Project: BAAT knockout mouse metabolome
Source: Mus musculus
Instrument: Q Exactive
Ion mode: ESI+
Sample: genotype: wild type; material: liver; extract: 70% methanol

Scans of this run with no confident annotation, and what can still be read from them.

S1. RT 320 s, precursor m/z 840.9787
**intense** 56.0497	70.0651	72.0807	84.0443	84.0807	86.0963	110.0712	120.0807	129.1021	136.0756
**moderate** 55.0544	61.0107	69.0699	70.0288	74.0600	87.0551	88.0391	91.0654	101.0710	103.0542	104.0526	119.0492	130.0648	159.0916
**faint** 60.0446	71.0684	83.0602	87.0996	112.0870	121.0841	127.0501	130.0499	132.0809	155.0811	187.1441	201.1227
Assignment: By mass alone: 159.0916 C10H11N2+, 136.0756 C8H10NO+, 130.0648 C9H8N+, 110.0712 C5H8N3+, 103.0542 C8H7+, 101.0710 C4H9N2O+, 88.0391 C3H6NO2+, 87.0551 C3H7N2O+, 86.0963 C5H12N+, 84.0807 C5H10N+, 84.0443 C4H6NO+, 74.0600 C3H8NO+, 72.0807 C4H10N+, 70.0651 C4H8N+, 70.0288 C3H4NO+, 69.0699 C5H9+, 56.0497 C3H6N+, 55.0544 C4H7+.

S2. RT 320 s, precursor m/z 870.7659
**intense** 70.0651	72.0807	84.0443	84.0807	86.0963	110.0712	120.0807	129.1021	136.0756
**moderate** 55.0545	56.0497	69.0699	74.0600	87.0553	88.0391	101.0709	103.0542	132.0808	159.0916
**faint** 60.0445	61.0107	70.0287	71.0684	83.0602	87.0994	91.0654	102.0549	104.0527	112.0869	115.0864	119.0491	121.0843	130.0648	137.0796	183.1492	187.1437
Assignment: By mass alone: 159.0916 C10H11N2+, 136.0756 C8H10NO+, 132.0808 C9H10N+, 110.0712 C5H8N3+, 103.0542 C8H7+, 101.0709 C4H9N2O+, 88.0391 C3H6NO2+, 87.0553 C3H7N2O+, 86.0963 C5H12N+, 84.0807 C5H10N+, 84.0443 C4H6NO+, 74.0600 C3H8NO+, 72.0807 C4H10N+, 70.0651 C4H8N+, 69.0699 C5H9+, 56.0497 C3H6N+, 55.0545 C4H7+.

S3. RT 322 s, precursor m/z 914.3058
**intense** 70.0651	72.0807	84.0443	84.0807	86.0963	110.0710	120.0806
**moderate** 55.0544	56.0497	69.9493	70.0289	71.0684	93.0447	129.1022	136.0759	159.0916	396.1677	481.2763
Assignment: By mass alone: 159.0916 C10H11N2+, 136.0759 C8H10NO+, 110.0710 C5H8N3+, 93.0447 C5H5N2+, 86.0963 C5H12N+, 84.0807 C5H10N+, 84.0443 C4H6NO+, 72.0807 C4H10N+, 70.0651 C4H8N+, 70.0289 C3H4NO+, 56.0497 C3H6N+, 55.0544 C4H7+.

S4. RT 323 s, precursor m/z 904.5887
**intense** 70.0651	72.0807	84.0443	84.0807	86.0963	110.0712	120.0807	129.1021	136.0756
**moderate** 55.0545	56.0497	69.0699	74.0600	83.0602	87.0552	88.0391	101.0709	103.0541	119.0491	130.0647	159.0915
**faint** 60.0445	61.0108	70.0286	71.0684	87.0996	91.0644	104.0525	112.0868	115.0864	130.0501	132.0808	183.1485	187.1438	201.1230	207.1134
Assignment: By mass alone: 159.0915 C10H11N2+, 136.0756 C8H10NO+, 130.0647 C9H8N+, 110.0712 C5H8N3+, 103.0541 C8H7+, 101.0709 C4H9N2O+, 88.0391 C3H6NO2+, 87.0552 C3H7N2O+, 86.0963 C5H12N+, 84.0807 C5H10N+, 84.0443 C4H6NO+, 83.0602 C4H7N2+, 74.0600 C3H8NO+, 72.0807 C4H10N+, 70.0651 C4H8N+, 69.0699 C5H9+, 56.0497 C3H6N+, 55.0545 C4H7+.

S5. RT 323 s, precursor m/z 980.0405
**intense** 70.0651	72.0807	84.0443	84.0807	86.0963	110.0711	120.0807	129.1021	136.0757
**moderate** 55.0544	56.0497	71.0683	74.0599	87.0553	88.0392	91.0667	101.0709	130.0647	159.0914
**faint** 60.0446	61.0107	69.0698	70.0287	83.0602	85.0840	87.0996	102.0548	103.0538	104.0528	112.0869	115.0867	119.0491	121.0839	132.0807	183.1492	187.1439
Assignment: By mass alone: 159.0914 C10H11N2+, 136.0757 C8H10NO+, 130.0647 C9H8N+, 110.0711 C5H8N3+, 101.0709 C4H9N2O+, 88.0392 C3H6NO2+, 87.0553 C3H7N2O+, 86.0963 C5H12N+, 84.0807 C5H10N+, 84.0443 C4H6NO+, 74.0599 C3H8NO+, 72.0807 C4H10N+, 70.0651 C4H8N+, 56.0497 C3H6N+, 55.0544 C4H7+.

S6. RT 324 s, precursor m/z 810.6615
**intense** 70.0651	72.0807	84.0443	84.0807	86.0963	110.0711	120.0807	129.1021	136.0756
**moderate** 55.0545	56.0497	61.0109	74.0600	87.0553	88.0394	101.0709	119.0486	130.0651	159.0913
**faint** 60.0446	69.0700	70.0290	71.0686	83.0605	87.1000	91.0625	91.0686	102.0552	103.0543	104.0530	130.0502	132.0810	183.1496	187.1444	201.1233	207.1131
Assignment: By mass alone: 159.0913 C10H11N2+, 136.0756 C8H10NO+, 130.0651 C9H8N+, 110.0711 C5H8N3+, 101.0709 C4H9N2O+, 88.0394 C3H6NO2+, 87.0553 C3H7N2O+, 86.0963 C5H12N+, 84.0807 C5H10N+, 84.0443 C4H6NO+, 74.0600 C3H8NO+, 72.0807 C4H10N+, 70.0651 C4H8N+, 56.0497 C3H6N+, 55.0545 C4H7+.

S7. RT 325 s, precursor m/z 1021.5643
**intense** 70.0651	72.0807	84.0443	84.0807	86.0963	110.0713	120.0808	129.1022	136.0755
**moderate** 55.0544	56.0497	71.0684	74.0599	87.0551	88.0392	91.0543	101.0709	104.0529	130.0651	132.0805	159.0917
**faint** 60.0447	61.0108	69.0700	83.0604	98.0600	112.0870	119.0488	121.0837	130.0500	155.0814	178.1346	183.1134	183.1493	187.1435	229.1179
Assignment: By mass alone: 159.0917 C10H11N2+, 136.0755 C8H10NO+, 132.0805 C9H10N+, 130.0651 C9H8N+, 110.0713 C5H8N3+, 101.0709 C4H9N2O+, 91.0543 C7H7+, 88.0392 C3H6NO2+, 87.0551 C3H7N2O+, 86.0963 C5H12N+, 84.0807 C5H10N+, 84.0443 C4H6NO+, 74.0599 C3H8NO+, 72.0807 C4H10N+, 70.0651 C4H8N+, 56.0497 C3H6N+, 55.0544 C4H7+.

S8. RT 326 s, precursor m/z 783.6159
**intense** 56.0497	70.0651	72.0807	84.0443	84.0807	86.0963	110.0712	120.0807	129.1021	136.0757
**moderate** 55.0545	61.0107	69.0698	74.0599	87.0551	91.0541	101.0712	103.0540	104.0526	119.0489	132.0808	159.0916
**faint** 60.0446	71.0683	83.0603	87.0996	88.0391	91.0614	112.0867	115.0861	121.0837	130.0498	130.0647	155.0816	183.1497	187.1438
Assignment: By mass alone: 159.0916 C10H11N2+, 136.0757 C8H10NO+, 132.0808 C9H10N+, 110.0712 C5H8N3+, 103.0540 C8H7+, 101.0712 C4H9N2O+, 91.0541 C7H7+, 87.0551 C3H7N2O+, 86.0963 C5H12N+, 84.0807 C5H10N+, 84.0443 C4H6NO+, 74.0599 C3H8NO+, 72.0807 C4H10N+, 70.0651 C4H8N+, 69.0698 C5H9+, 56.0497 C3H6N+, 55.0545 C4H7+.
